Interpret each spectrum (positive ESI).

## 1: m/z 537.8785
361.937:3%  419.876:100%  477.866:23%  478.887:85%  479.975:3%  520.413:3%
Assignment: Reads as inorganic or metal-containing ion. Elutes at 18.5 min.

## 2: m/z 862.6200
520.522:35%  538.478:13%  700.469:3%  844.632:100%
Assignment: Best ion formula, uncertain: C46H88NO13+. A better scan would help confirm this. Some main peaks are unassigned, so the spectrum may be mixed. Elutes at 18.5 min.

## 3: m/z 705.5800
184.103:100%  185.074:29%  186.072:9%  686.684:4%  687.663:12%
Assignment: Best ion formula, uncertain: C40H82O7P+. A better scan would help confirm this. Some main peaks are unassigned, so the spectrum may be mixed. Elutes at 18.6 min.

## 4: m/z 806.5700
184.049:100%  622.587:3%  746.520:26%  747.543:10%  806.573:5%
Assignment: Best ion formula, uncertain: C46H81NO8P+. A better scan would help confirm this. Elutes at 18.7 min.

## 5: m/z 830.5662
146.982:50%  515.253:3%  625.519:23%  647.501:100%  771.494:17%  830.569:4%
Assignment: C46H82NNaO8P+; most likely C46H82NO8P as [M+Na]+. No structure assigned. Class: Glycerophospholipids. Elutes at 19.0 min.
Fragment ions: 830.569: C46H82NNaO8P+ (precursor); 771.494: C43H73NaO8P+; 146.982: C2H5NaO4P+

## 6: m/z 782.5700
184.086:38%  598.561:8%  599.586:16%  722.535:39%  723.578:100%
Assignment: Best ion formula, uncertain: C44H81NO8P+. Elutes at 19.1 min.

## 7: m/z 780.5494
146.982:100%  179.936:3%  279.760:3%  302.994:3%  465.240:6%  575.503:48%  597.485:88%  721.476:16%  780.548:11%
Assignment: C42H80NNaO8P+; most likely C42H80NO8P as [M+Na]+. No structure assigned. Class: Glycerophospholipids. Elutes at 19.2 min.
Fragment ions: 780.548: C42H80NNaO8P+ (precursor); 721.476: C39H71NaO8P+; 575.503: C37H67O4+; 146.982: C2H5NaO4P+

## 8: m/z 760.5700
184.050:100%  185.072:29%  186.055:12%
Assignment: Best ion formula, uncertain: C45H78NO8+. A better scan would help confirm this. Some main peaks are unassigned, so the spectrum may be mixed. Elutes at 19.3 min.

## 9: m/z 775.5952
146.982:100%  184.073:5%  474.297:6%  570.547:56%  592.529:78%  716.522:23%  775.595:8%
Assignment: Best ion formula, uncertain: C42H84N2O8P+. A better scan would help confirm this. Elutes at 19.5 min.
Fragment ions: 775.595: C42H84N2O8P+ (precursor); 716.522: C39H75NO8P+; 592.529: C37H70NO4+; 570.547: C35H72NO4+; 474.297: C24H45NO6P+; 184.073: C5H15NO4P+

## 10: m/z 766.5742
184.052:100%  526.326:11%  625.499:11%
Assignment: Best ion formula, uncertain: C44H81NO7P+. Elutes at 19.7 min.

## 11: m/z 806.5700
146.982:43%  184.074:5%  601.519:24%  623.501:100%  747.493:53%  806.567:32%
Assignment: Probably PC 36:3, C44H82NO8P, as [M+Na]+. Elutes at 19.8 min.
Fragment ions: 806.567: C44H82NNaO8P+ (precursor); 747.493: C41H73NaO8P+; 601.519: C39H69O4+; 146.982: C2H5NaO4P+

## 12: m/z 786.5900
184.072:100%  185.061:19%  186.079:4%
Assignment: Best ion formula, uncertain: C44H83NO8P+. What was isolated is the M+2 isotope of that ion. Elutes at 19.9 min.

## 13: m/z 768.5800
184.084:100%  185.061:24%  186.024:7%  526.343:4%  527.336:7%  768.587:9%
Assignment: Best ion formula, uncertain: C44H81NO7P+. What was isolated is the M+2 isotope of that ion. Elutes at 19.9 min.

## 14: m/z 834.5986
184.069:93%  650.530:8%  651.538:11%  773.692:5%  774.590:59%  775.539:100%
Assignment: Best ion formula, uncertain: C48H85NO8P+. Elutes at 19.9 min.

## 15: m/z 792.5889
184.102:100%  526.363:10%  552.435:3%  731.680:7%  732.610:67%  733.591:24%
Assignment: Best ion formula, uncertain: C46H83NO7P+. Elutes at 20.1 min.

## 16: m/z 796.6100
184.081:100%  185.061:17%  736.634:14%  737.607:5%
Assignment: Best ion formula, uncertain: C46H85NO7P+. What was isolated is the M+2 isotope of that ion. Elutes at 20.2 min.

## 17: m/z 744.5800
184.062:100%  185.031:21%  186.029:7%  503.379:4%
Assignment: Best ion formula, uncertain: C42H81NO7P+. What was isolated is the M+2 isotope of that ion. Elutes at 20.2 min.

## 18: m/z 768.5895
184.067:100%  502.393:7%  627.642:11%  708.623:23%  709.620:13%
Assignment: Best ion formula, uncertain: C44H83NO7P+. A better scan would help confirm this. Some main peaks are unassigned, so the spectrum may be mixed. Elutes at 20.3 min.

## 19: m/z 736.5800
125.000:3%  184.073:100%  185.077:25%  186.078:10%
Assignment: A weak lead: PC O-32:0;O, C40H82NO8P, [M+H]+. Elutes at 20.3 min.
Fragment ions: 184.073: C5H15NO4P+

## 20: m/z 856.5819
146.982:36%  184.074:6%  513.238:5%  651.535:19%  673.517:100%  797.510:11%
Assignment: A weak lead: PC 40:6, C48H84NO8P, [M+Na]+. Elutes at 20.4 min.
Fragment ions: 797.510: C45H75NaO8P+; 651.535: C43H71O4+; 513.238: C27H39NaO6P+; 146.982: C2H5NaO4P+

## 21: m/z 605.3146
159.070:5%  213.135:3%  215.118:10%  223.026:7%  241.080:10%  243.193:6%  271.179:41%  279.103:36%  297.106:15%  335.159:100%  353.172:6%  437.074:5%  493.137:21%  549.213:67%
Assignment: Composition C33H51O6P2+; not identified further. A better scan would help confirm this. Elutes at 20.5 min.

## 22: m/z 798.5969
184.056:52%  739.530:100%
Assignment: Best ion formula, uncertain: C45H85NO8P+. A better scan would help confirm this. Elutes at 20.6 min.

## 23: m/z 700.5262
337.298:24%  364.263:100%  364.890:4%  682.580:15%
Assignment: Composition C39H75NO7P+; not identified further. Class: Glycerophospholipids. A better scan would help confirm this. Elutes at 20.7 min.
Fragment ions: 364.263: C25H34NO+

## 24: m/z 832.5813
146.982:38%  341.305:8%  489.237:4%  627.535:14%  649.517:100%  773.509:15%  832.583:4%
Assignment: A weak lead: PC 38:4, C46H84NO8P, [M+Na]+. Elutes at 20.8 min.
Fragment ions: 832.583: C46H84NNaO8P+ (precursor); 773.509: C43H75NaO8P+; 627.535: C41H71O4+; 341.305: C21H41O3+; 146.982: C2H5NaO4P+

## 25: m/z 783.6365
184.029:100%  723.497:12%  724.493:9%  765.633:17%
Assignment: Best ion formula, uncertain: C45H88N2O6P+. A better scan would help confirm this. Elutes at 20.8 min.

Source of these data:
Species: Homo sapiens
Instrument: LTQ Velos ETD
Study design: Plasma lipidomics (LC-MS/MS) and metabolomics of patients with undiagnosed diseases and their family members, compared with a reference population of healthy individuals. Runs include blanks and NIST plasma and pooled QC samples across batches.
Method: LC-MS/MS lipidomics, positive mode
Material: blood plasma
Clinical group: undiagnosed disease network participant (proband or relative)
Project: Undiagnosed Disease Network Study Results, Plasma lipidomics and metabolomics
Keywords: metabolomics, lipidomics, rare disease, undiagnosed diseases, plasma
